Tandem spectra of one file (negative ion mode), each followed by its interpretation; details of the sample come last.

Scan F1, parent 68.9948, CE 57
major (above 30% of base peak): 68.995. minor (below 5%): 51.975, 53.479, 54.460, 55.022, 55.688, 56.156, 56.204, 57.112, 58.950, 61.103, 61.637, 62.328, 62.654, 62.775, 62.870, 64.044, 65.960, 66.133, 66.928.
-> Reads as inorganic or metal-containing ion. Confidence 0.65. Eluted at 0.4 min.

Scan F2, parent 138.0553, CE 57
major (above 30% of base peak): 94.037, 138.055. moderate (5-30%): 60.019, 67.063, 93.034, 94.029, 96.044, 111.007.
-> Precursor loses C2H2O to 96.044, CH3NO to 93.034. Eluted at 0.5 min.

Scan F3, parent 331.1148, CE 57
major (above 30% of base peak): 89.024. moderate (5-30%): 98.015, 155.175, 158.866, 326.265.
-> Ranked ion formulas (unconfirmed): C11H24O9P- (61% of fragment height); C13H19N2O8- (61% of fragment height). Eluted at 0.9 min.

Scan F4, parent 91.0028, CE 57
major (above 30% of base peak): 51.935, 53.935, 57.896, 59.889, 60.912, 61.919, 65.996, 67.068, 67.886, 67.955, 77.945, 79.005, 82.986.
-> Reads as inorganic or metal-containing ion. Confidence 0.65. Eluted at 3.8 min.

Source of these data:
Mass spectrometer: Thermo Q Exactive HF hybrid Orbitrap
Material: bacterial growth medium
Run type: medium control
Treatment: Acebutololhydrochloride
Medium: Brain Heart Infusion
Dose: 20 µM
Study: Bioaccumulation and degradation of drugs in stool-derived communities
